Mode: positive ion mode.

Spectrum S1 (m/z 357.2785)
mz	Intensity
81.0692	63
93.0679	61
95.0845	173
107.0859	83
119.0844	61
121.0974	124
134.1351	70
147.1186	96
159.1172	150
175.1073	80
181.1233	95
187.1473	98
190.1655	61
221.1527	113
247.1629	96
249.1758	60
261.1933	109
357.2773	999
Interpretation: The ion is C24H37O2+. Eluted at 10.0 min.

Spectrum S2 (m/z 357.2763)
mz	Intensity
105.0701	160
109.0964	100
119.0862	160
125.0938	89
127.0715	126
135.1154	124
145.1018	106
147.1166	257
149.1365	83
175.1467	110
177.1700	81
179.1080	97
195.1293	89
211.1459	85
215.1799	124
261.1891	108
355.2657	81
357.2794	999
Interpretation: Ion formula probably C24H37O2+. Eluted at 10.0 min.

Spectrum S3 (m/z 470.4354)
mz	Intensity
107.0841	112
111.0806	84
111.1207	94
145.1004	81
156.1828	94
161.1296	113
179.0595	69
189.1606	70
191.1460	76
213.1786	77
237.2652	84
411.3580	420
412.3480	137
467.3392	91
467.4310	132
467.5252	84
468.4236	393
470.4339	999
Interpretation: Neutral losses: C3H9N to 411.3580. Fragments with one fitting formula: 145.1004 C11H13+, 111.0806 C7H11O+. Eluted at 9.0 min.

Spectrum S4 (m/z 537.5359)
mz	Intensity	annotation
281.2938	220	C18H37N2+
282.2789	999	C18H36NO+
283.2827	191
299.3050	423	C18H39N2O+
300.3107	100
310.3094	21
534.4491	27
537.5359	410	C34H69N2O2+ precursor
Interpretation: [M+H]+ of C34H68N2O2; a weak lead is N-[2-(hexadecanoylamino)ethyl]hexadecanamide, CCCCCCCCCCCCCCCC(=O)NCCNC(=O)CCCCCCCCCCCCCCC or something close to it. Likely class: Fatty Acyls. Eluted at 9.5 min.
Possible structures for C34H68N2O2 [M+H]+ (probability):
  N-[2-(hexadecanoylamino)ethyl]hexadecanamide, CCCCCCCCCCCCCCCC(=O)NCCNC(=O)CCCCCCCCCCCCCCC: 68%
  none of these: 32%

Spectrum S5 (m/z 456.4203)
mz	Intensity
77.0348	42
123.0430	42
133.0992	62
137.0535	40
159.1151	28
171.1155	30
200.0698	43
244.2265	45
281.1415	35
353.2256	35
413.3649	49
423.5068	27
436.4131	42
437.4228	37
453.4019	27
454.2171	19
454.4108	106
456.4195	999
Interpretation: Neutral losses: HF to 436.4131. Fragments with one fitting formula: 171.1155 C13H15+. Eluted at 9.3 min.

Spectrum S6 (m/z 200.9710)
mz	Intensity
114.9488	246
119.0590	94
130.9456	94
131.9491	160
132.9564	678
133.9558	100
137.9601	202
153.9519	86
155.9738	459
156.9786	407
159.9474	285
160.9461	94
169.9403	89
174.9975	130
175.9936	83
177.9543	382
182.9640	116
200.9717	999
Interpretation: Reads as inorganic or metal-containing ion. Eluted at 10.1 min.

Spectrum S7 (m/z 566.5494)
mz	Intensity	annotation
83.0846	32
93.0700	36
95.0857	50	C7H11+
254.2851	126
266.2833	225	C18H36N+
282.2780	111	C18H36NO+
284.2941	538	C18H38NO+
285.2936	63
302.3014	96	C18H40NO2+
310.3150	93
327.3492	36
530.5283	77	C36H68NO+
548.5391	999	C36H70NO2+
549.5420	426
550.5444	112
564.4025	53
564.4247	52
566.5502	442	C36H72NO3+ precursor
Interpretation: Tentatively the lipid Cer 36:1;O2 (C36H71NO3, [M+H]+). Eluted at 9.2 min.

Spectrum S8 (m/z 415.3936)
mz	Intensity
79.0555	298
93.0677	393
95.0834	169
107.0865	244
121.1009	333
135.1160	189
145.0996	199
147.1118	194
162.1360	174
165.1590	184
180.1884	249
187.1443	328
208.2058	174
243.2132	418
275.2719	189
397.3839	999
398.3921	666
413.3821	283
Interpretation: Ion formula probably C29H51O+. Eluted at 9.5 min.

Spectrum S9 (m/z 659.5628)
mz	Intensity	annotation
81.0692	129	C6H9+
95.0852	137	C7H11+
121.0988	198
123.1154	190	C9H15+
133.1005	166	C10H13+
135.1155	326	C10H15+
149.1308	269	C11H17+
163.1479	271	C12H19+
195.1356	107	C12H19O2+
237.1828	105	C15H25O2+
247.2407	166	C18H31+
265.2546	177
283.2628	819	C18H35O2+
284.2660	125
299.2575	252	C18H35O3+
341.2831	255	C24H37O+
359.2938	999	C24H39O2+
360.2940	219
Interpretation: C42H75O5+; most likely C42H74O5 as [M+H]+. No structure assigned. Eluted at 8.8 min.

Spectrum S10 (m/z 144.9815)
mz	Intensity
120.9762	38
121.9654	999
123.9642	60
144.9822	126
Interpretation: Ion formula probably C2H7ClO3P+. Some main peaks are unassigned, so the spectrum may be mixed. Eluted at 9.9 min.

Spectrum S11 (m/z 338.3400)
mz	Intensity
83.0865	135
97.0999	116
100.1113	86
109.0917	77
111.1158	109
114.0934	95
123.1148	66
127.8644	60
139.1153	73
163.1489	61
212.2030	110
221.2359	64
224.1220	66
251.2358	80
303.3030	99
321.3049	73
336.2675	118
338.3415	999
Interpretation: Ion formula probably C22H44NO+. Eluted at 9.0 min.

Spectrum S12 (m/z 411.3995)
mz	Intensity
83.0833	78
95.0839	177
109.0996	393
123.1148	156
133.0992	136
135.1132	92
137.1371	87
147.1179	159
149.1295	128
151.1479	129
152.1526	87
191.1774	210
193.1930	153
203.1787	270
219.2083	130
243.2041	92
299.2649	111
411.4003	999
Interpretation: Fragments with one fitting formula: 151.1479 C11H19+. Formula candidates: C30H51+ (score 0.39, explains 54%). Eluted at 9.9 min.

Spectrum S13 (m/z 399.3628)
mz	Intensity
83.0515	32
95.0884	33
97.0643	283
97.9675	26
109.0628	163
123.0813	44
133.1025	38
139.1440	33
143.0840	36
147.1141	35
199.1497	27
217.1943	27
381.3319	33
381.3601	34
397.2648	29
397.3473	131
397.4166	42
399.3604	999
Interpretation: Ion formula probably C28H47O+. Eluted at 8.9 min.

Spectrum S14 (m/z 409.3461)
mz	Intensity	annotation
80.0578	19
83.0473	27	C5H7O+
83.0842	195	C6H11+
95.0862	33	C7H11+
97.0640	55	C6H9O+
123.1227	19
131.0785	20
133.1000	40	C10H13+
139.1476	75	C10H19+
145.1028	19
159.1209	20
163.1486	29
172.1136	19
190.1319	19
250.1741	25
269.1938	24
394.6620	20
409.3455	999	C29H45O+ precursor
Interpretation: Ion formula probably C29H45O+. A better scan would help confirm this. Eluted at 8.8 min.

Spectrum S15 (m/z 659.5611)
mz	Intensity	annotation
81.0692	151	C6H9+
95.0842	158	C7H11+
109.0989	144
135.1158	257	C10H15+
149.1331	299
177.1628	206	C13H21+
195.1382	288
205.1954	124
209.1514	122	C13H21O2+
217.1932	140	C16H25+
265.2529	268
283.2621	879	C18H35O2+
284.2647	176
299.2575	682	C18H35O3+
300.2583	259
341.2774	171
359.2932	999	C24H39O2+
360.2962	203
Interpretation: C42H75O5+; most likely C42H74O5 as [M+H]+. No structure assigned. Eluted at 8.8 min.

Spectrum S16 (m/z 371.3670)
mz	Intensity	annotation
81.0700	472	C6H9+
83.0839	260	C6H11+
93.0697	250	C7H9+
95.0839	383	C7H11+
97.1005	152	C7H13+
109.0994	493	C8H13+
111.1179	154
123.1143	514
135.1162	439	C10H15+
137.1304	277	C10H17+
149.1316	298	C11H17+
151.1484	210
177.1628	316	C13H21+
203.1773	200	C15H23+
205.1942	270	C15H25+
217.1978	154
247.2461	151
371.3645	999	C27H47+ precursor
Interpretation: The ion is C27H47+. Eluted at 9.5 min.

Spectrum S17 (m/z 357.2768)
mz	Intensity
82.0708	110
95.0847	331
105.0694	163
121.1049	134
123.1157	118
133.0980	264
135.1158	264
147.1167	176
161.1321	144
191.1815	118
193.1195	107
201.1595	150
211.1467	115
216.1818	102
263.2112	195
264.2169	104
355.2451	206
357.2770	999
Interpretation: The ion is C24H37O2+. Eluted at 9.1 min.

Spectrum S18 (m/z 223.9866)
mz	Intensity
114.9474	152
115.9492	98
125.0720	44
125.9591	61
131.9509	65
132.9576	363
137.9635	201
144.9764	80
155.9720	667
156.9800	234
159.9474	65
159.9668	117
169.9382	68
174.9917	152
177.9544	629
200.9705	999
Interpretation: Reads as inorganic or metal-containing ion. Eluted at 10.1 min.

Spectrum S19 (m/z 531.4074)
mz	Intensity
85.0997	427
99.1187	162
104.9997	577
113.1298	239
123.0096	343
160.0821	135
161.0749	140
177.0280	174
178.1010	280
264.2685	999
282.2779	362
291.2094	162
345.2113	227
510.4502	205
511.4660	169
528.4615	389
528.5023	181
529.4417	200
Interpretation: The ion is C30H59O5S+. A better scan would help confirm this. Some main peaks are unassigned, so the spectrum may be mixed. Eluted at 9.0 min.

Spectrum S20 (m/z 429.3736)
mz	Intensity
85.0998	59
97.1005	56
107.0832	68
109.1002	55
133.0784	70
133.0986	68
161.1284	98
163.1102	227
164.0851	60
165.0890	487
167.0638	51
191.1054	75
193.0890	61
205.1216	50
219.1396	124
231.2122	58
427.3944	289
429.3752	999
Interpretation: Fragments with one fitting formula: 109.1002 C8H13+, 97.1005 C7H13+, 85.0998 C6H13+. Eluted at 8.9 min.

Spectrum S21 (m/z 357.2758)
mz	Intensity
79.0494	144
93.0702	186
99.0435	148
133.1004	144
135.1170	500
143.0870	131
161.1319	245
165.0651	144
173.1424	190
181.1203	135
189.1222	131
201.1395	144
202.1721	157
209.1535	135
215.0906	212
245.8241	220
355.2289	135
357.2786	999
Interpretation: Ion formula probably C24H37O2+. A better scan would help confirm this. Eluted at 10.0 min.

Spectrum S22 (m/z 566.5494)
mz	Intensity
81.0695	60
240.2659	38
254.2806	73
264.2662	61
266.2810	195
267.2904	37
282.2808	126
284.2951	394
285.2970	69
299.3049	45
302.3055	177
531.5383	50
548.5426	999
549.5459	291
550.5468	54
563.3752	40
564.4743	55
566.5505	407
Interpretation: The ion is C36H72NO3+. Eluted at 9.2 min.

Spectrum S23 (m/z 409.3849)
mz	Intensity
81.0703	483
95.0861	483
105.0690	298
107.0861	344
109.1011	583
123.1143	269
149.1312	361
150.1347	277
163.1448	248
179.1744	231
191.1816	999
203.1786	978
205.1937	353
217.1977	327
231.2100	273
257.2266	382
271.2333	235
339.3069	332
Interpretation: Fragments with one fitting formula: 149.1312 C11H17+, 109.1011 C8H13+, 107.0861 C8H11+, 105.0690 C8H9+, 95.0861 C7H11+, 81.0703 C6H9+. Eluted at 9.6 min.

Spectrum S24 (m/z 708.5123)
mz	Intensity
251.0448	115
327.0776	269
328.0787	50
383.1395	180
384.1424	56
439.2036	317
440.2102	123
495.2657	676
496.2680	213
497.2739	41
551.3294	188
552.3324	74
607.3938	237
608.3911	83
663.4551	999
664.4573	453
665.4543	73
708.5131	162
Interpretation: Neutral losses: C2H7N to 663.4551. Formula candidates: C37H75NO9P+ (score 0.25, explains 87%). Eluted at 9.3 min.

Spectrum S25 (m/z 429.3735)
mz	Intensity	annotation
93.0674	61
95.0843	105	C7H11+
111.1126	48
133.0842	53
133.1006	52	C10H13+
135.0798	55	C9H11O+
149.0942	97	C10H13O+
163.1112	122	C11H15O+
165.0912	999	C10H13O2+
166.0942	78
173.1288	55
190.0941	52
191.1059	55	C12H15O2+
205.1206	63	C13H17O2+
245.1916	61
427.3023	101
427.3859	150
429.3713	743	C29H49O2+ precursor
Interpretation: Ion formula probably C29H49O2+. Eluted at 8.9 min.

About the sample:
Species: Homo sapiens
MS platform: maXis
This injection: method: maXis QTOF LC-MS
Study: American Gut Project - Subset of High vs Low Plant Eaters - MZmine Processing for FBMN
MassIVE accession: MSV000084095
